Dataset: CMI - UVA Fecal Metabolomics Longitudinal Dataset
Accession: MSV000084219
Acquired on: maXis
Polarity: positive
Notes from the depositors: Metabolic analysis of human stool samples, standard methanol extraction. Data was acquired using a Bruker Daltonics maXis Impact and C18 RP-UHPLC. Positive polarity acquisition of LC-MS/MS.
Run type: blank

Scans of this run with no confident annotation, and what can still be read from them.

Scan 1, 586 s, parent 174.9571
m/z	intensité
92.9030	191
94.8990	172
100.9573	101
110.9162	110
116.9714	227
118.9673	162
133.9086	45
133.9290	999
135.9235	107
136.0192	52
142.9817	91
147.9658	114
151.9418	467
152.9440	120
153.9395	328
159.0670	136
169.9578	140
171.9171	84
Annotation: Reads as inorganic or metal-containing ion. A better scan would help confirm this.

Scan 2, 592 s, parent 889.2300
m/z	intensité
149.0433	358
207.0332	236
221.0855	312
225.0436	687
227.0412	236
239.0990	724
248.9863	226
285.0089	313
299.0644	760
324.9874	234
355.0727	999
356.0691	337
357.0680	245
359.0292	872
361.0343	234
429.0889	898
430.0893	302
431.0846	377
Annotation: Reads as siloxane background ion.

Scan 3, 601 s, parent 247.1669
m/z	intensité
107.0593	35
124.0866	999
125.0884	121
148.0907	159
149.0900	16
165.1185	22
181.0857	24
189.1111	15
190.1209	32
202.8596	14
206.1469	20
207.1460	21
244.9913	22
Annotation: Ion formula probably C12H19N6+. The call may need more than this one scan.
Peak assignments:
  124.0866: C6H10N3+

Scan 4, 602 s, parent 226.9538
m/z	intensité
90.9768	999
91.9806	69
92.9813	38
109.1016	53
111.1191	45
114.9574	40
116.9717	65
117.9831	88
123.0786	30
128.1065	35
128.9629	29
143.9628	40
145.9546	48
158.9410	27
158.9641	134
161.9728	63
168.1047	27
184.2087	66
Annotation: Reads as inorganic or metal-containing ion.
